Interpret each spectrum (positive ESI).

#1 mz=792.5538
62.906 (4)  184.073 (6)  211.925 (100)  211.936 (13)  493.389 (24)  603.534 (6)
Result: Tentative composition C45H79NO8P+. Some main peaks are unassigned, so the spectrum may be mixed. Elutes at 19.2 min.

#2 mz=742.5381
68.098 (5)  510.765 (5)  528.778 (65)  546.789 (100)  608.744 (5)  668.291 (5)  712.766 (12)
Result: Tentative composition C41H77NO8P+. A better scan would help confirm this. Some main peaks are unassigned, so the spectrum may be mixed. Elutes at 19.6 min.

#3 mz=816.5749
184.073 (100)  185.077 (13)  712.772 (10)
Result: Tentatively the lipid PC 36:3;O2 (C44H82NO10P, [M+H]+). A better scan would help confirm this. Elutes at 19.5 min.
Fragment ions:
184.073 C5H15NO4P+

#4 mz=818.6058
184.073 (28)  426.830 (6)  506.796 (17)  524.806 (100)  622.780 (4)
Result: Tentative composition C48H85NO7P+. This spectrum alone may not be enough to confirm it. Some main peaks are unassigned, so the spectrum may be mixed. Elutes at 19.3 min.

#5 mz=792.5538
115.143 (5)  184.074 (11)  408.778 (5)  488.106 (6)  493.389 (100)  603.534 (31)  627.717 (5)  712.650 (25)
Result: Tentative composition C45H79NO8P+. Elutes at 19.2 min.
Fragment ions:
603.534 C39H71O4+
493.389 C30H53O5+
184.074 C5H15NO4P+

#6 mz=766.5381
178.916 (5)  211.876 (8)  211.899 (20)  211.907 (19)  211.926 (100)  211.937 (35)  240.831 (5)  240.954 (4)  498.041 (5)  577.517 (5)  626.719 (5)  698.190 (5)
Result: Tentative composition C43H77NO8P+. A better scan would help confirm this. Some main peaks are unassigned, so the spectrum may be mixed. Elutes at 19.3 min.

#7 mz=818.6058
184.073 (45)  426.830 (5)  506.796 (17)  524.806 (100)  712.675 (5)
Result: Tentative composition C48H85NO7P+. This spectrum alone may not be enough to confirm it. Some main peaks are unassigned, so the spectrum may be mixed. Elutes at 19.6 min.

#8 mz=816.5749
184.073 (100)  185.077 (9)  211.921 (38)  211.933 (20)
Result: Tentatively the lipid PC 36:3;O2 (C44H82NO10P, [M+H]+). Elutes at 19.4 min.
Fragment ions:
184.073 C5H15NO4P+

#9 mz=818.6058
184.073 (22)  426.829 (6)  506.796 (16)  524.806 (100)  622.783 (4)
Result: Tentative composition C48H85NO7P+. This spectrum alone may not be enough to confirm it. Some main peaks are unassigned, so the spectrum may be mixed. Elutes at 19.4 min.

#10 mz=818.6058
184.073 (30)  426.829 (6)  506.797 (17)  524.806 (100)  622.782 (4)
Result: Tentative composition C48H85NO7P+. This spectrum alone may not be enough to confirm it. Some main peaks are unassigned, so the spectrum may be mixed. Elutes at 19.7 min.

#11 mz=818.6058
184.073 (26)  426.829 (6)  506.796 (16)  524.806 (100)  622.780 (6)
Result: Tentative composition C48H85NO7P+. This spectrum alone may not be enough to confirm it. Some main peaks are unassigned, so the spectrum may be mixed. Elutes at 19.5 min.

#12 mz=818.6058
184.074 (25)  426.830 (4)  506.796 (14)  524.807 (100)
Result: Tentative composition C48H85NO7P+. This spectrum alone may not be enough to confirm it. Some main peaks are unassigned, so the spectrum may be mixed. Elutes at 19.4 min.

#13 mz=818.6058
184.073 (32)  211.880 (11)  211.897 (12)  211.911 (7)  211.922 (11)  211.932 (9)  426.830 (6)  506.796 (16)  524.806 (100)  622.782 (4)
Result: Tentative composition C48H85NO7P+. This spectrum alone may not be enough to confirm it. Some main peaks are unassigned, so the spectrum may be mixed. Elutes at 19.6 min.

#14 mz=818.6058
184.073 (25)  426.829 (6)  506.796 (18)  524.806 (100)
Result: Tentative composition C48H85NO7P+. This spectrum alone may not be enough to confirm it. Some main peaks are unassigned, so the spectrum may be mixed. Elutes at 19.3 min.

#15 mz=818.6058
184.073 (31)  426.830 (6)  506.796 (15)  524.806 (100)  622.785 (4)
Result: Tentative composition C48H85NO7P+. This spectrum alone may not be enough to confirm it. Some main peaks are unassigned, so the spectrum may be mixed. Elutes at 19.5 min.

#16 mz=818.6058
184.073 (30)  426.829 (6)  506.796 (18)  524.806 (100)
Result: Tentative composition C48H85NO7P+. This spectrum alone may not be enough to confirm it. Some main peaks are unassigned, so the spectrum may be mixed. Elutes at 19.2 min.

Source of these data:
Species: Saccharomyces cerevisiae
MS platform: Q Exactive
This injection: method: LC-MS PRM, Q Exactive HF, C18 reverse phase; material: yeast lipid extract spiked with target lipid standards
Study: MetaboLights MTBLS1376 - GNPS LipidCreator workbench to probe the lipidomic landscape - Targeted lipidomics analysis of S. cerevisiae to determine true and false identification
Keywords: GNPS Metabolomics MetaboLights
Accession: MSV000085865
